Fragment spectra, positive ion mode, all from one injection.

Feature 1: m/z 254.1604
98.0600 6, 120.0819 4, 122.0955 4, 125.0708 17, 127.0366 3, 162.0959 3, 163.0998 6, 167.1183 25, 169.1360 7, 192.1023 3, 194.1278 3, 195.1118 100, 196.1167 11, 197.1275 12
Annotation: [M+H]+ of C11H19N5O2; a weak lead is Verpacamide A, NC(N)=NCCCC1NC(=O)C2CCCN2C1=O or something close to it. Confidence 0.66. Elutes at 28 s.
Ranked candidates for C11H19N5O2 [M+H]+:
- Verpacamide A, NC(N)=NCCCC1NC(=O)C2CCCN2C1=O 0.66
- something else 0.34
Peak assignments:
- 98.0600 = C5H8NO+
- 125.0708 = C6H9N2O+
- 167.1183 = C9H15N2O+
- 195.1118 = C8H13N5O+•
- 197.1275 = C8H15N5O+•

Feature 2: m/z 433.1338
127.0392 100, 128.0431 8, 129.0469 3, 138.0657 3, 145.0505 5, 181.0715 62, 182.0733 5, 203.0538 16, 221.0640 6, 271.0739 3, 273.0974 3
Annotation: [M+H]+ of C18H24O12; a weak lead is Licoagroside B, Cc1occc(=O)c1OC1OC(COC(=O)CC(C)(O)CC(=O)O)C(O)C(O)C1O or something close to it. Confidence 0.64. Elutes at 43 s.
Ranked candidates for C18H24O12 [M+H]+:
- Licoagroside B, Cc1occc(=O)c1OC1OC(COC(=O)CC(C)(O)CC(=O)O)C(O)C(O)C1O 0.30
- something else 0.70
Peak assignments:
- 127.0392 = C6H7O3+
- 145.0505 = C6H9O4+
- 181.0715 = C6H13O6+

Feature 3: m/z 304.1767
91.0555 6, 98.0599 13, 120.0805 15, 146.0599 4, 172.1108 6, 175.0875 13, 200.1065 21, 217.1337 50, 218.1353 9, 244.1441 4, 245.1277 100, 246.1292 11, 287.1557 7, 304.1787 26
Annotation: [M+H]+ of C15H21N5O2; probably N=C(N)NCCCC1NC(=O)C(Cc2ccccc2)NC1=O or a near isomer. Class: Carboxylic acids and derivatives. Confidence 0.79. Elutes at 59 s.
Ranked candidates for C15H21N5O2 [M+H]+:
- N=C(N)NCCCC1NC(=O)C(Cc2ccccc2)NC1=O 0.79
- something else 0.21
Peak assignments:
- 98.0599 = C5H8NO+
- 120.0805 = C8H10N+
- 175.0875 = C10H11N2O+
- 200.1065 = C13H14NO+
- 217.1337 = C13H17N2O+
- 245.1277 = C14H17N2O2+
- 304.1787 = C15H22N5O2+ (precursor)

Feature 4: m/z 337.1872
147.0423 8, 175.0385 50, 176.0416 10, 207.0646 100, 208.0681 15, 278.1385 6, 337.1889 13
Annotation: Tentatively Sinapoylagmatine, COc1cc(C=CC(=O)NCCCCN=C(N)N)cc(OC)c1O (C16H24N4O4, [M+H]+). Class: Cinnamic acids and derivatives. Confidence 0.55. Elutes at 201 s.
Ranked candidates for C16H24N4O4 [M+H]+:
- Sinapoylagmatine, COc1cc(C=CC(=O)NCCCCN=C(N)N)cc(OC)c1O 0.55
- something else 0.45
Peak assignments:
- 175.0385 = C10H7O3+
- 207.0646 = C11H11O4+
- 278.1385 = C15H20NO4+
- 337.1889 = C16H25N4O4+ (precursor)

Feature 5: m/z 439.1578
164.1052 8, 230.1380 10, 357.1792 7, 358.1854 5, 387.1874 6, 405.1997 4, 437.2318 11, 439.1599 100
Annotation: Best ion formula, uncertain: C19H28NaO10+. This ion alone may not settle the call. Elutes at 209 s.

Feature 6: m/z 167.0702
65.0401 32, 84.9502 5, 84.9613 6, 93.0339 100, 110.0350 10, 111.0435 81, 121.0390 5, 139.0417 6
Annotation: Likely 3-Ethoxy-4-hydroxybenzaldehyde, CCOc1cc(C=O)ccc1O (C9H10O3, [M+H]+). Class: Organooxygen compounds. Confidence 0.81. Elutes at 233 s.
Ranked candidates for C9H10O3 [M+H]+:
- 3-Ethoxy-4-hydroxybenzaldehyde, CCOc1cc(C=O)ccc1O 0.81
- something else 0.19
Peak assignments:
- 93.0339 = C6H5O+
- 111.0435 = C6H7O2+

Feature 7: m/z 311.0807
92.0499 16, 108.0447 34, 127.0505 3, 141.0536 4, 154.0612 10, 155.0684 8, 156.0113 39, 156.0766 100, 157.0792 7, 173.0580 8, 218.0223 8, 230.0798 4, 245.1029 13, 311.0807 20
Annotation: Likely Sulfadimethoxine, COc1cc(NS(=O)(=O)c2ccc(N)cc2)nc(OC)n1 (C12H14N4O4S, [M+H]+). Class: Benzene and substituted derivatives. Confidence 0.79. Elutes at 264 s.
Ranked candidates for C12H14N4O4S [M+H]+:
- Sulfadimethoxine, COc1cc(NS(=O)(=O)c2ccc(N)cc2)nc(OC)n1 0.79
- sulphamoprine, COc1cc(OC)nc(NS(=O)(=O)c2ccc(N)cc2)n1 0.09
- Sulfadoxine, COc1ncnc(NS(=O)(=O)c2ccc(N)cc2)c1OC 0.05
- something else 0.07
Peak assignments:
- 92.0499 = C6H6N+ (piece *c1ccc(N)cc1)
- 108.0447 = C6H6NO+
- 154.0612 = C6H8N3O2+ (piece *Nc1cc(OC)nc(OC)n1)
- 156.0113 = C6H6NO2S+ (piece *S(=O)(=O)c1ccc(N)cc1)
- 156.0766 = C6H10N3O2+ (piece *Nc1cc(OC)nc(OC)n1)
- 218.0223 = C6H8N3O4S+ (piece *S(=O)(=O)Nc1cc(OC)nc(OC)n1)
- 245.1029 = C12H13N4O2+
- 311.0807 = C12H15N4O4S+ (precursor)

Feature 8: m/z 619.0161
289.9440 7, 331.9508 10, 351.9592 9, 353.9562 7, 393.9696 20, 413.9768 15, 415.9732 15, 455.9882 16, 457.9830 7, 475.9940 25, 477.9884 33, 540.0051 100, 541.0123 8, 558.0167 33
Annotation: Reads as inorganic or metal-containing ion. Confidence 0.80. Elutes at 296 s.

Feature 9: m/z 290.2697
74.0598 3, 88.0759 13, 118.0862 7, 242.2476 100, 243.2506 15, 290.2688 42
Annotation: Best ion formula, uncertain: C16H36NO3+. Confidence 0.50. Elutes at 351 s.
Ranked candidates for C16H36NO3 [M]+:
- dodecyl-hydroxy-bis(2-hydroxyethyl)azanium, CCCCCCCCCCCC[N+](O)(CCO)CCO 0.43
- something else 0.57
Peak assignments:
- 88.0759 = C4H10NO+
- 118.0862 = C5H12NO2+
- 242.2476 = C15H32NO+
- 290.2688 = C16H36NO3+ (precursor)

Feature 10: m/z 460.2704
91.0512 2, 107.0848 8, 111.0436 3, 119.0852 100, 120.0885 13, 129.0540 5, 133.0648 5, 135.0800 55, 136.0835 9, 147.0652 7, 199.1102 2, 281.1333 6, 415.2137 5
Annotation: Best ion formula, uncertain: C26H38NO6+. This scan alone may not settle the call. Confidence 0.70. Elutes at 380 s.
Peak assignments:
- 107.0848 = C8H11+
- 119.0852 = C9H11+
- 129.0540 = C6H9O3+
- 133.0648 = C9H9O+
- 135.0800 = C9H11O+
- 147.0652 = C6H11O4+
- 415.2137 = C24H31O6+

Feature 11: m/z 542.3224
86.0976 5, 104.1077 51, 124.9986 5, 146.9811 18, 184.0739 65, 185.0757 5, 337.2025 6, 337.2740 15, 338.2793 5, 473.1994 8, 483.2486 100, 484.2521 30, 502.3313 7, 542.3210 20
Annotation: Likely the lipid LPC 18:2 (C26H50NO7P, [M+Na]+). Confidence 0.80. Elutes at 412 s.
Peak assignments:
- 104.1077 = C5H14NO+
- 146.9811 = C2H5NaO4P+
- 337.2740 = C21H37O3+
- 483.2486 = C23H41NaO7P+
- 502.3313 = C26H49NO6P+
- 542.3210 = C26H50NNaO7P+ (precursor)

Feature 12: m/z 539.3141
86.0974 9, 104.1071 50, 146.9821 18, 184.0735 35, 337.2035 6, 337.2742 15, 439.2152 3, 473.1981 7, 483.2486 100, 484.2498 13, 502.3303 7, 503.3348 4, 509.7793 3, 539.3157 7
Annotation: By mass alone: 104.1071 C5H14NO+, 86.0974 C5H12N+. Elutes at 412 s.

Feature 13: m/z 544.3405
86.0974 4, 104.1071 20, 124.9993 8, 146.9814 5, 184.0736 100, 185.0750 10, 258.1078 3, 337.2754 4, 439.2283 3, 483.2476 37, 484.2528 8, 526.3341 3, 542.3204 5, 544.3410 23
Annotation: Likely the lipid LPC 20:4 (C28H50NO7P, [M+H]+). Confidence 0.73. Elutes at 413 s.
Peak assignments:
- 86.0974 = C5H12N+
- 104.1071 = C5H14NO+
- 124.9993 = C2H6O4P+
- 184.0736 = C5H15NO4P+
- 544.3410 = C28H51NO7P+ (precursor)

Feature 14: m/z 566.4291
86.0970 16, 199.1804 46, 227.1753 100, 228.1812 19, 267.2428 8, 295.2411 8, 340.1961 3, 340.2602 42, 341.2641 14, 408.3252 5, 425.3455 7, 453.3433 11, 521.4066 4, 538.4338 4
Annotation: [M+H]+ of C30H55N5O5; a weak lead is Viscumamide, CCC(C)C1NC(=O)C(CC(C)C)NC(=O)C(C(C)CC)NC(=O)C(CC(C)C)NC(=O)C(CC(C)C)NC1=O or something close to it. Class: Carboxylic acids and derivatives. Confidence 0.52. Elutes at 435 s.
Ranked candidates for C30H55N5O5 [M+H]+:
- CC(C)CC1NC(=O)C(CC(C)C)NC(=O)C(CC(C)C)NC(=O)C(CC(C)C)NC(=O)C(CC(C)C)NC1=O 0.19
- Viscumamide, CCC(C)C1NC(=O)C(CC(C)C)NC(=O)C(C(C)CC)NC(=O)C(CC(C)C)NC(=O)C(CC(C)C)NC1=O 0.13
- Clavatustide C, CCC(C)C1NC(=O)C(CC(C)C)NC(=O)C(CC(C)C)NC(=O)C(CC(C)C)NC(=O)C(C(C)CC)NC1=O 0.07
- Cyclo-(L-Ile-Leu-Leu-Leu-Leu), CCC(C)C1NC(=O)C(CC(C)C)NC(=O)C(CC(C)C)NC(=O)C(CC(C)C)NC(=O)C(CC(C)C)NC1=O 0.07
- something else 0.54
Peak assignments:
- 86.0970 = C5H12N+
- 199.1804 = C11H23N2O+
- 227.1753 = C12H23N2O2+
- 267.2428 = C16H31N2O+
- 295.2411 = C22H31+
- 340.2602 = C18H34N3O3+
- 408.3252 = C28H42NO+
- 453.3433 = C24H45N4O4+
- 538.4338 = C29H56N5O4+

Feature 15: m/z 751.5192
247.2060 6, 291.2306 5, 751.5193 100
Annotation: Best ion formula, uncertain: C37H76NaO13+. Class: Organooxygen compounds. This ion alone may not settle the call. Confidence 0.73. Elutes at 486 s.
Peak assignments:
- 247.2060 = C17H27O+
- 751.5193 = C37H76NaO13+ (precursor)

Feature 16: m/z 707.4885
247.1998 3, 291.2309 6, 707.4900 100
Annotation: Best ion formula, uncertain: C35H72NaO12+. This ion alone may not settle the call. Confidence 0.54. Elutes at 487 s.

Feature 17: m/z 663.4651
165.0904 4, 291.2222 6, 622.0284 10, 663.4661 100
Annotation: Ion formula C33H68NaO11+; adduct and structure open. This ion alone may not settle the call. Elutes at 489 s.

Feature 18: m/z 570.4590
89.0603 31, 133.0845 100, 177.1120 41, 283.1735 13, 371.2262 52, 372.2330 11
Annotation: C29H64NO9+; most likely C29H60O9 as [M+NH4]+. No structure assigned. Confidence 0.94. Elutes at 490 s.
Ranked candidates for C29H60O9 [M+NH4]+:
- CCCCCCCCCCCC(C)OCCOCCOCCOCCOCCOCCOCCOCCO 0.26
- CCCCCCCCCCCCCOCCOCCOCCOCCOCCOCCOCCOCCO 0.14
- CCCCCCCCCCC(CC)OCCOCCOCCOCCOCCOCCOCCOCCO (in silico) 0.04
- CCCCCCC(CCCCCC)OCCOCCOCCOCCOCCOCCOCCOCCO (in silico) 0.03
- something else 0.53
Peak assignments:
- 89.0603 = C4H9O2+
- 177.1120 = C8H17O4+
- 371.2262 = C16H35O9+

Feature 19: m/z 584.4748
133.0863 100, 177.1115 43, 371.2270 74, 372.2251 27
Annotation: Best ion formula, uncertain: C30H66NO9+. Confidence 0.82. Elutes at 511 s.
Peak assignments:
- 133.0863 = C6H13O3+
- 177.1115 = C8H17O4+
- 371.2270 = C16H35O9+
- 372.2251 = C15H34NO9+

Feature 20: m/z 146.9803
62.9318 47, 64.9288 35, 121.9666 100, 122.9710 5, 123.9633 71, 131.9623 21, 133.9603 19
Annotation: Reads as inorganic or metal-containing ion. Confidence 0.80. Elutes at 568 s.

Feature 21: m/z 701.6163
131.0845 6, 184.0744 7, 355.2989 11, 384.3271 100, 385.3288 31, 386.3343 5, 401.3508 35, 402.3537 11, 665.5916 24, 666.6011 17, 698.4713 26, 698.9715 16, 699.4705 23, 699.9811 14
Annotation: Best ion formula, uncertain: C44H81N2O4+. This scan alone may not settle the call. Elutes at 578 s.

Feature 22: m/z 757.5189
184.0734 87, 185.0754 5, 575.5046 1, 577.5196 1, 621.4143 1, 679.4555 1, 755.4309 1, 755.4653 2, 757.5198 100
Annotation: Best ion formula, uncertain: C41H75NO9P+. What was isolated is the M+1 isotope of that ion. Confidence 0.73. Elutes at 597 s.

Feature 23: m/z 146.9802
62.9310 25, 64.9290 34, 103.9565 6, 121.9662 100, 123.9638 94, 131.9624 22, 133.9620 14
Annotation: Reads as inorganic or metal-containing ion. Confidence 0.80. Elutes at 600 s.

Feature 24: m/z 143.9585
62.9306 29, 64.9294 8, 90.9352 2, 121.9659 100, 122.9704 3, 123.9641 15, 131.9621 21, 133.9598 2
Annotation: Reads as inorganic or metal-containing ion. Confidence 0.80. Elutes at 632 s.

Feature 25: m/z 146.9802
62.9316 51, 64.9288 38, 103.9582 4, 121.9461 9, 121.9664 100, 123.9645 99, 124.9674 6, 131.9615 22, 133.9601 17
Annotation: Reads as inorganic or metal-containing ion. Confidence 0.80. Elutes at 633 s.

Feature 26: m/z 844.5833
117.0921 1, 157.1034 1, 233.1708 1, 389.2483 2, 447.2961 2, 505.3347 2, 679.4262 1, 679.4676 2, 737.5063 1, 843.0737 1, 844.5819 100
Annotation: Best ion formula, uncertain: C49H83NO8P+. This scan alone may not settle the call. Elutes at 633 s.

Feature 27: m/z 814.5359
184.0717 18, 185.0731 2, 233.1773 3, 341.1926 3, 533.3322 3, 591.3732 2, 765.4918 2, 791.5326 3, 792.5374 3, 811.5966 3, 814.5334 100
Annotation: Best ion formula, uncertain: C47H77NO8P+. This scan alone may not settle the call. Elutes at 636 s.

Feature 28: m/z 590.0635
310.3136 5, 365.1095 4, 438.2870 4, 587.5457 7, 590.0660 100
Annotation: Reads as inorganic or metal-containing ion. This scan alone may not settle the call. Confidence 0.78. Elutes at 646 s.

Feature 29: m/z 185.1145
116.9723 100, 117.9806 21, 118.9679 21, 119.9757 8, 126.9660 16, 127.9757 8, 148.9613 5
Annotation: Reads as inorganic or metal-containing ion. Confidence 0.80. Elutes at 661 s.

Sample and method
Source given for the study: food metagenome
Instrument: maXis
Sample metadata: method: C18 reverse phase, positive ESI, maXis Impact HD; material: food; extract: ethanol-water
Project: GFOP - Food - Plate1-26;28
MassIVE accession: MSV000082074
